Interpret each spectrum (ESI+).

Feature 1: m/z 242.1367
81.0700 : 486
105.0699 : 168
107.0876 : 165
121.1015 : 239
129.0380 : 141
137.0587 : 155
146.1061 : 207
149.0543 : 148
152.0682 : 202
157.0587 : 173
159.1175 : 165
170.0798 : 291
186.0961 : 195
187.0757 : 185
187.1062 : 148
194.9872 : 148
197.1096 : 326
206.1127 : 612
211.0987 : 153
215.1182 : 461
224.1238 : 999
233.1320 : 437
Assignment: Small ions: 105.0699 C8H9+. Formula: undetermined. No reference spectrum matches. Observed at 4.9 min.

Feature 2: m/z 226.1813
79.0528 : 29
81.0463 : 32
84.9604 : 32
96.0809 : 69 = C6H10N+
98.0598 : 34
101.9497 : 37
108.9638 : 34
109.0525 : 94
110.0586 : 118
110.0964 : 32
111.0676 : 47
132.9652 : 35
135.0864 : 38
141.0689 : 33
173.9751 : 30
176.9859 : 46
179.1272 : 33
191.1534 : 38
199.0534 : 37
204.9302 : 30
208.1698 : 999 = C13H22NO+ loss of H2O
209.1764 : 174
Assignment: Tentative composition C13H24NO2+. (p = 0.90). Observed at 4.3 min.

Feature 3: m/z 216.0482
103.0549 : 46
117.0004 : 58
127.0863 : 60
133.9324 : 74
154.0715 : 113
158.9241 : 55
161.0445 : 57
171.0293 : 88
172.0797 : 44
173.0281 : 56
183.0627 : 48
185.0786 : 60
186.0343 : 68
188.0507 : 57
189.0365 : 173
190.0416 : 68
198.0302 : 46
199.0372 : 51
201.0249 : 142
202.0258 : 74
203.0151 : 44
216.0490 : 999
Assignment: Tentative composition C12H10NOS+. Observed at 4.3 min.

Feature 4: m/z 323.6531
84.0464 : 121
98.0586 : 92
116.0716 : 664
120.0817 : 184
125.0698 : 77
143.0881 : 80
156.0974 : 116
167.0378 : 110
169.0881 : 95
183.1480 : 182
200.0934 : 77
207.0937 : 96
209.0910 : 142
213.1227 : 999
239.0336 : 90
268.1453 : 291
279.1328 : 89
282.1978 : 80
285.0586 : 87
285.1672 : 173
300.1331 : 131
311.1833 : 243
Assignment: Small ions: 120.0817 C8H10N+, 116.0716 C5H10NO2+. Formula: undetermined. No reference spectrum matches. Observed at 2.0 min.

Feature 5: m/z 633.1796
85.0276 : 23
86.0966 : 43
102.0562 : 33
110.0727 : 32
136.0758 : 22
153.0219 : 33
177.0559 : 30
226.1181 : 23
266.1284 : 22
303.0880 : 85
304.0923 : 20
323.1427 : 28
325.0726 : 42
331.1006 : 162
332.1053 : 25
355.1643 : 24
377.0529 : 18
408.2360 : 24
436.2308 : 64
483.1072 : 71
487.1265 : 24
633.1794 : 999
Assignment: Small ions: 102.0562 C4H8NO2+, 86.0966 C5H12N+. Formula: undetermined. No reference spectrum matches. Observed at 2.9 min.

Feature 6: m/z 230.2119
79.0551 : 187 = C6H7+
81.0698 : 140 = C6H9+
83.0825 : 63
86.0606 : 211 = C4H8NO+
97.0654 : 68 = C6H9O+
98.0603 : 72 = C5H8NO+
100.1142 : 57
109.0655 : 79 = C7H9O+
109.0987 : 57
114.0944 : 57
137.0035 : 55
169.1355 : 74
170.1948 : 74
174.8986 : 59
182.1945 : 85
184.2077 : 254 = C12H26N+ loss of CH2O2
194.1956 : 71
200.2020 : 999 = C12H26NO+ loss of CH2O
202.2105 : 72
212.2019 : 305 = C13H26NO+ loss of H2O
226.2206 : 59
230.2100 : 59 = C13H28NO2+ precursor
Assignment: C13H28NO2+; most likely C13H27NO2 as [M+H]+. No structure assigned. (p = 0.79). Observed at 3.9 min.
Chance of each structure for C13H27NO2 [M+H]+: CCCCCCCCCCC(=O)C(N)CO (in silico) (14%) | something else (86%)

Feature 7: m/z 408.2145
83.0600 : 71 = C4H7N2+
84.0439 : 131 = C4H6NO+
86.0983 : 224
102.0546 : 342 = C4H8NO2+
113.0685 : 103
120.0820 : 561 = C8H10N+
128.0725 : 143
131.0513 : 114
136.0773 : 182
141.0649 : 148
156.0838 : 80
165.0570 : 112 = C12H7N+•
166.0869 : 320 = C9H12NO2+
168.0919 : 97
197.1283 : 380 = C10H17N2O2+
197.1779 : 74
198.1349 : 128
209.1307 : 89
215.1396 : 999 = C10H19N2O3+
278.0992 : 132
279.1359 : 76 = C14H19N2O4+
343.0736 : 71
Assignment: Tentatively Glu-Leu-Phe, CC(C)CC(NC(=O)C(N)CCC(=O)O)C(=O)NC(Cc1ccccc1)C(=O)O or a related isomer (C20H29N3O6, [M+H]+). (p = 0.51). Observed at 2.7 min.
Chance of each structure for C20H29N3O6 [M+H]+: Glu-Ile-Phe, CCC(C)C(NC(=O)C(N)CCC(=O)O)C(=O)NC(Cc1ccccc1)C(=O)O (24%) | Glu-Leu-Phe, CC(C)CC(NC(=O)C(N)CCC(=O)O)C(=O)NC(Cc1ccccc1)C(=O)O (21%) | Leu-Glu-Phe, CC(C)CC(N)C(=O)NC(CCC(=O)O)C(=O)NC(Cc1ccccc1)C(=O)O (4%) | something else (51%)

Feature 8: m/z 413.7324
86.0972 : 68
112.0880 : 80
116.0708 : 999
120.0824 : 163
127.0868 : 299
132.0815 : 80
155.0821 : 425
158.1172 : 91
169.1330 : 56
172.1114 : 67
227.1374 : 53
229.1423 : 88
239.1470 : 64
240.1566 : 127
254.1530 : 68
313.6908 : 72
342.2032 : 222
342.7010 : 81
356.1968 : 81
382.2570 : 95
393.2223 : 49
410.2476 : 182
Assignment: Small ions: 132.0815 C9H10N+, 116.0708 C5H10NO2+, 86.0972 C5H12N+. Formula: undetermined. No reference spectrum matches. Observed at 2.5 min.

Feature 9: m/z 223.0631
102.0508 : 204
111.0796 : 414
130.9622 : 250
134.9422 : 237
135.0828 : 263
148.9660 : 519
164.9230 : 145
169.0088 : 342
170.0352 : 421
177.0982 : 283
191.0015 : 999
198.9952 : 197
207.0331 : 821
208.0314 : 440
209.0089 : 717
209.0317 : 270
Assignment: Tentative composition C9H19S3+. This scan alone may not settle the call. Some main peaks are unassigned, so the spectrum may be mixed. Observed at 4.5 min.

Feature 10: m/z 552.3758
86.0958 : 219 = C5H12N+
103.0575 : 128
116.0716 : 138 = C5H10NO2+
118.0794 : 143
159.0939 : 141
183.1507 : 600 = C10H19N2O+
192.0653 : 146 = C10H10NO3+
211.1430 : 829 = C9H17N5O+•
212.1512 : 230 = C9H18N5O+
229.1546 : 999 = C11H21N2O3+
230.1562 : 248
231.0257 : 143 = C5H5N5O6+•
241.0918 : 146
266.1664 : 130 = C17H20N3+
324.2274 : 130
409.4315 : 143
434.1540 : 143
440.7057 : 196
486.2407 : 138
489.7228 : 136
498.1889 : 149
552.3699 : 164
Assignment: Tentative composition C28H50N5O6+. (p = 0.58). Observed at 3.1 min.
Chance of each structure for C28H49N5O6 [M+H]+: CCC(C)C(N)C(=O)N1CCCC1C(=O)NC(C(=O)N1CCCC1C(=O)NC(C(=O)O)C(C)CC)C(C)CC (in silico) (20%) | something else (80%)

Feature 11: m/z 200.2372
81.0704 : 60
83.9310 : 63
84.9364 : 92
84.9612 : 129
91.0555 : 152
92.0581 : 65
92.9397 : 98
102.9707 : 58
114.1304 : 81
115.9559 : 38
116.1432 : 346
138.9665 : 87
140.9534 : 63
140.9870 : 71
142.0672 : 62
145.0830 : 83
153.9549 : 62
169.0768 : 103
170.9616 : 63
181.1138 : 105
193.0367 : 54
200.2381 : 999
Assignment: Tentative composition C13H30N+. Observed at 3.8 min.

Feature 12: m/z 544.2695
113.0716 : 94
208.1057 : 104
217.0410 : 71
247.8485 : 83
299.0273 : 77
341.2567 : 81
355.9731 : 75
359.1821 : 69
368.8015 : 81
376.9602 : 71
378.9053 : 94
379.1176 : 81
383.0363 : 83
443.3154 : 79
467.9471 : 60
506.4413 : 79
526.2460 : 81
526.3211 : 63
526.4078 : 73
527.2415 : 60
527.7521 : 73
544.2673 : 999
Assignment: Tentative composition C31H39NNaO6+. This scan alone may not settle the call. Observed at 4.6 min.

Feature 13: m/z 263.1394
84.0445 : 833 = C4H6NO+
84.0811 : 553 = C5H10N+
86.0603 : 247 = C4H8NO+
86.0981 : 234
91.0540 : 380 = C7H7+
95.0600 : 157 = C5H7N2+
110.0695 : 412
112.0763 : 164 = C6H10NO+
113.0700 : 211 = C5H9N2O+
119.0506 : 170 = C8H7O+
120.0812 : 568 = C8H10N+
130.0650 : 253 = C9H8N+
136.0748 : 164
147.0925 : 176 = C9H11N2+
152.0700 : 210 = C8H10NO2+
156.0763 : 185
157.0790 : 195
166.0828 : 168
175.0891 : 999
185.1021 : 196
203.0829 : 338 = C11H11N2O2+ loss of C3H8O
204.0925 : 164
Assignment: C14H19N2O3+; most likely C14H18N2O3 as [M+H]+. No structure assigned. This scan alone may not settle the call. (p = 0.71). Observed at 2.3 min.

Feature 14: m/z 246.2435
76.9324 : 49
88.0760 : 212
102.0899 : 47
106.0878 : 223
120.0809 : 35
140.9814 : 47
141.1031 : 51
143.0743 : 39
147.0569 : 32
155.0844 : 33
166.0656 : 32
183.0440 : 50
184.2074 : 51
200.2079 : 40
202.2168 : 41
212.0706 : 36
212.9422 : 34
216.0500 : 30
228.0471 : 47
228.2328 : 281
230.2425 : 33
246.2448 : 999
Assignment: The ion is C14H32NO2+. Observed at 3.6 min.

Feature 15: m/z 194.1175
81.9600 : 82
84.9599 : 55
107.0501 : 650 = C7H7O+ loss of C4H9NO
108.0514 : 210
108.0775 : 76
135.0447 : 999 = C8H7O2+ loss of C3H9N
140.0558 : 90
153.9442 : 58
180.1007 : 70
Assignment: Tentative composition C11H16NO2+. This scan alone may not settle the call. (p = 0.88). Observed at 4.4 min.

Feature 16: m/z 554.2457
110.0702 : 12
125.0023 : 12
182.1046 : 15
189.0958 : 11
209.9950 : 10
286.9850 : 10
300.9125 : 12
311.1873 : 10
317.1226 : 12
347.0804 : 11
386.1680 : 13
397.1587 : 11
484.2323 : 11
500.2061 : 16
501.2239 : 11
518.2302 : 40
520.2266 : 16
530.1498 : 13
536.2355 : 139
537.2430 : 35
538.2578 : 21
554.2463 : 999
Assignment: Losses from the precursor: H2O to 536.2355. Tentative formulas, best first: C30H37FN3O4S+ 0.10. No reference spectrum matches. Observed at 4.0 min.

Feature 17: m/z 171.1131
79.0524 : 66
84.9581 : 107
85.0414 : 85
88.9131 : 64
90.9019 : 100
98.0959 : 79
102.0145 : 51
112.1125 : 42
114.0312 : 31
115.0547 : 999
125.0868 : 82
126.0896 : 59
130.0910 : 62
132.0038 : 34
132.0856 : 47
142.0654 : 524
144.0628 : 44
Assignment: The ion is C8H15N2O2+. This scan alone may not settle the call. Some main peaks are unassigned, so the spectrum may be mixed. Observed at 2.0 min.

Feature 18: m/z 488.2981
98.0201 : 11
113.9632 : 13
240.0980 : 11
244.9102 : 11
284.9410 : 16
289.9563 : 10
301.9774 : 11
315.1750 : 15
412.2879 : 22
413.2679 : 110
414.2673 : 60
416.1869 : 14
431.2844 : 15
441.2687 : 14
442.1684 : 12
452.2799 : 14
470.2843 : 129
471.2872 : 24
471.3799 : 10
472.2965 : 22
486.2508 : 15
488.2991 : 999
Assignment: The ion is C26H43NNaO6+. Observed at 4.2 min.

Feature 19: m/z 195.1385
77.0396 : 45 = C6H5+
79.0532 : 257 = C6H7+
81.0685 : 35
84.9636 : 60
91.0537 : 182 = C7H7+
95.0498 : 38
95.0865 : 116 = C7H11+
97.0050 : 64
105.0002 : 34
107.0492 : 843 = C7H7O+ loss of C5H12O
108.0916 : 62
109.1011 : 58 = C8H13+ loss of C4H6O2
117.0697 : 46 = C9H9+ loss of C3H10O2
117.9372 : 50
118.9563 : 67
124.8375 : 60
131.0851 : 54 = C10H11+ loss of C2H8O2
135.0448 : 999
143.0078 : 50
151.0380 : 52
172.9523 : 74
189.9764 : 35
Assignment: The ion is C12H19O2+. This scan alone may not settle the call. (p = 0.94). Observed at 4.1 min.
Chance of each structure for C12H18O2 [M+H]+: Sedanolide, CCCCC1OC(=O)C2=CCCCC21 (29%) | C=C(C)C1CC=C(C)C(OC(C)=O)C1 (4%) | CC1CCC=CC=CCCCC(=O)O1 (in silico) (3%) | something else (64%)

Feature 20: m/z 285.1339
82.0523 : 110
83.0575 : 35
84.0801 : 66 = C5H10N+
96.0655 : 33
110.0714 : 999 = C5H8N3+
120.0803 : 93 = C8H10N+
130.0679 : 41
133.0638 : 65
139.0965 : 32
140.0797 : 42
141.1022 : 44 = C7H13N2O+
143.1189 : 92
166.0599 : 104
173.0909 : 50
212.1154 : 58
213.1210 : 50
240.1093 : 34
249.0883 : 34
258.1509 : 39
267.1248 : 38
268.1085 : 42 = C15H14N3O2+ loss of NH3
285.1353 : 191 = C15H17N4O2+ precursor
Assignment: Tentative composition C15H17N4O2+. This scan alone may not settle the call. (p = 0.73). Observed at 2.0 min.
Chance of each structure for C15H16N4O2 [M+H]+: CYCLO(-HIS-PHE), O=C1NC(Cc2cnc[nH]2)C(=O)NC1Cc1ccccc1 (25%) | something else (75%)

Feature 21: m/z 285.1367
81.0480 : 60
82.0524 : 118
93.0461 : 71 = C5H5N2+
110.0715 : 999 = C5H8N3+
116.0715 : 206 = C5H10NO2+
120.0824 : 288
124.0883 : 72
130.0651 : 52 = C9H8N+
143.1180 : 135
154.0856 : 86
166.0641 : 111
187.0872 : 149 = C11H11N2O+ loss of C4H6N2O
203.0808 : 60 = C11H11N2O2+ loss of C4H6N2
212.1196 : 452 = C13H14N3+ loss of C2H3NO2
218.8551 : 53
245.0539 : 50
249.0879 : 54
250.0948 : 53
257.1422 : 162 = C14H17N4O+ loss of CO
267.1236 : 49 = C15H15N4O+ loss of H2O
268.1035 : 79
285.1346 : 430 = C15H17N4O2+ precursor
Assignment: Tentatively CYCLO(-HIS-PHE), O=C1NC(Cc2cnc[nH]2)C(=O)NC1Cc1ccccc1 or a related isomer (C15H16N4O2, [M+H]+). Class: Carboxylic acids and derivatives. (p = 0.57). Observed at 2.0 min.
Chance of each structure for C15H16N4O2 [M+H]+: CYCLO(-HIS-PHE), O=C1NC(Cc2cnc[nH]2)C(=O)NC1Cc1ccccc1 (57%) | something else (43%)

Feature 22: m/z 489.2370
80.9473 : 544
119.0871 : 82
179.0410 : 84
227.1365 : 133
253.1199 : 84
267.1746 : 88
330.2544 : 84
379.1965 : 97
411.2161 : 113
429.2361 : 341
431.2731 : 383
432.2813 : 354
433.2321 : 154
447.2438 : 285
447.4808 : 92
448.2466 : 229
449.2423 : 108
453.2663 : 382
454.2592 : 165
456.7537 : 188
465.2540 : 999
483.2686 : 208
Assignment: Small ions: 119.0871 C9H11+. Formula: undetermined. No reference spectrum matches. Observed at 4.9 min.

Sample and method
Organism: Prevotella histicola
Instrument: maXis
Preparation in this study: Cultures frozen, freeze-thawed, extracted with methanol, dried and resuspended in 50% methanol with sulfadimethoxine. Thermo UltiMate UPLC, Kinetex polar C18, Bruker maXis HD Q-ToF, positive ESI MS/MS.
Run details: method: polar C18 reverse phase, positive ESI, maXis Q-ToF; time: 72 h anaerobic incubation; material: bacterial culture; extract: methanol; strain: Prevotella histicola F0411; medium: fecal culture medium with bile salts
Study: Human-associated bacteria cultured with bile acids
